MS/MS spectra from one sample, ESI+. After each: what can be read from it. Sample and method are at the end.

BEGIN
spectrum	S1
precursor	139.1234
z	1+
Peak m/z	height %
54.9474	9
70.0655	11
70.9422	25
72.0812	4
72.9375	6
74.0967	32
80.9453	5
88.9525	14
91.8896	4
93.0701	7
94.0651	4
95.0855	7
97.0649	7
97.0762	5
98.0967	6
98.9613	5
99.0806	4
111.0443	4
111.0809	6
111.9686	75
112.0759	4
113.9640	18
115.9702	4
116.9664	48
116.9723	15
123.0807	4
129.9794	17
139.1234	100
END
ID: Ion formula probably C8H15N2+. This spectrum alone may not be enough to confirm it. Much of the strong signal is not assigned to this ion. Retention time: 126 s.

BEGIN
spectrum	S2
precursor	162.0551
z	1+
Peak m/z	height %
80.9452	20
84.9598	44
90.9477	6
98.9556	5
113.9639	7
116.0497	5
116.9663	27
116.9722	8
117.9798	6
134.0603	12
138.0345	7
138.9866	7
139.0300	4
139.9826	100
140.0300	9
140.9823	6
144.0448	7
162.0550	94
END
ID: Composition C9H8NO2+; not identified further. Possibly formed in the source. Much of the strong signal is not assigned to this ion. Retention time: 125 s.

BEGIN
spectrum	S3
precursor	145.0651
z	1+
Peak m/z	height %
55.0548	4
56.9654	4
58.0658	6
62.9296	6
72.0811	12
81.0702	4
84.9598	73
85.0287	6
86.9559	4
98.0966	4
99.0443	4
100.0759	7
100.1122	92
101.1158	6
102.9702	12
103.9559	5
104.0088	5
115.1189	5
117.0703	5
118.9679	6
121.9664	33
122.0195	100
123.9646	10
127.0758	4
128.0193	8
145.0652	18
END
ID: Ion formula probably C10H9O+. Possibly formed in the source. Much of the strong signal is not assigned to this ion. Retention time: 126 s.

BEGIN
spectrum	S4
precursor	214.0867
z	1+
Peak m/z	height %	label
62.0448	7
63.9724	7
65.0157	7
70.0655	8
84.9600	10
88.0759	46
91.8876	12
91.8902	10
108.9759	9
151.8833	8
154.0654	41	C11H8N+ (loss of C2H4O2)
168.0812	100	C12H10N+ (loss of CH2O2)
169.0840	16
172.9777	11
174.9452	9
179.1068	9
214.0871	21	precursor
END
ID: Likely formula C13H11NO2 ([M+H]+, ion C13H12NO2+). Retention time: 124 s.

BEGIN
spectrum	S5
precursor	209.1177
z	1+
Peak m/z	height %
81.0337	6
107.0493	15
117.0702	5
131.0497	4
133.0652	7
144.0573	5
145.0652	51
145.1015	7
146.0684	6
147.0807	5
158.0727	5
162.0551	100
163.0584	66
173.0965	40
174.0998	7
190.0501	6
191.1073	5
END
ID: Likely formula C12H16O3 ([M+H]+, ion C12H17O3+). Much of the strong signal is not assigned to this ion. Retention time: 123 s.

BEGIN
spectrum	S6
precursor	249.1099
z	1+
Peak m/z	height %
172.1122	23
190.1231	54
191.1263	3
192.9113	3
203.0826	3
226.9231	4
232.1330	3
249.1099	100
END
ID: Composition C12H18NaO4+; not identified further. Another ion of the same compound would help confirm this. Retention time: 125 s.

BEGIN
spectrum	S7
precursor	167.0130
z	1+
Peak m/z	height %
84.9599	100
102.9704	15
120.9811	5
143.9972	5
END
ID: Reads as inorganic or metal-containing ion. Retention time: 123 s.

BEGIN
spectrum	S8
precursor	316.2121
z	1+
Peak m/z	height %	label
62.0605	6	C2H8NO+
81.0701	6	C6H9+
102.0915	100	C5H12NO+
103.0948	4
123.1171	19	C9H15+
159.1129	9
173.1288	9
316.2120	42	precursor
END
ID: Likely formula C16H29NO5 ([M+H]+, ion C16H30NO5+). Class: Fatty Acyls. Retention time: 125 s.
Structure candidates for C16H29NO5 [M+H]+, most likely first: COC(=O)CCC(=O)OCCN1C(C)(C)CC(O)CC1(C)C 11%; CC1(C)CC(OC(=O)CCCC(=O)O)CC(C)(C)N1CCO (in silico) 3%; COC(=O)CCC(=O)OC1CC(C)(C)N(CCO)C(C)(C)C1 (in silico) 3%; none of these 83%
